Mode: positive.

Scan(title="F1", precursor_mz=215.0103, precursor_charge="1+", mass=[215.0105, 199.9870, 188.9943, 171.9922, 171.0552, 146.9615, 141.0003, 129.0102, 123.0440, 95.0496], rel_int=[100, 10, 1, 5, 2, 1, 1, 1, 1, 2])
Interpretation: Reads as metal adduct ion. (p = 0.62). Observed at 7.7 min.

Scan(title="F2", precursor_mz=670.2234, precursor_charge="1+", mass=[424.0653, 327.0125, 317.0283, 300.0249, 299.0176, 291.1701, 248.0944, 209.1283, 181.1336, 70.0657], rel_int=[93, 100, 41, 44, 71, 76, 29, 25, 39, 85], ann=["C21H19BrN3O2+", "C16H12BrN2O+", "C15H14BrN2O+", "", "", "C16H23N2O3+", "C14H10N5+", "C11H17N2O2+", "C10H17N2O+", "C4H8N+"])
Interpretation: Tentatively CC(C)CC1C(=O)N2CCCC2C2(O)OC(NC(=O)C3(O)C=C4c5cccc6[nH]c(Br)c(c56)CC4N(C)C3)(C(C)C)C(=O)N12 or a related isomer (C32H40BrN5O6, [M+H]+). Class: Ergoline and derivatives. (p = 0.52). Observed at 7.7 min.
Chance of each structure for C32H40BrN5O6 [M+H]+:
  0.26 CC(C)CC1C(=O)N2CCCC2C2(O)OC(NC(=O)C3(O)C=C4c5cccc6[nH]c(Br)c(c56)CC4N(C)C3)(C(C)C)C(=O)N12
  0.06 CCC(C)C1C(=O)N2CCCC2C2(O)OC(NC(=O)C3(O)C=C4c5cccc6[nH]c(Br)c(c56)CC4N(C)C3)(C(C)C)C(=O)N12 (in silico)
  0.68 something else

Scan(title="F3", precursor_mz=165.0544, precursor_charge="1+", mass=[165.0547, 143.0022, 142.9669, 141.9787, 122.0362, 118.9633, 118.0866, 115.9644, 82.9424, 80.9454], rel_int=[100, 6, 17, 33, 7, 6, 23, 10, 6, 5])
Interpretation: Ion formula probably C9H9O3+. A better scan would help confirm this. Observed at 7.7 min.

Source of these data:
Acquired on: Q Exactive HF
Preparation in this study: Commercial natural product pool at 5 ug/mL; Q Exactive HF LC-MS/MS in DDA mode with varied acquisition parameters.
Material: commercial natural products pool
Dose: 5 ug/mL
Method: DDA, isolation window setting 2
Dataset: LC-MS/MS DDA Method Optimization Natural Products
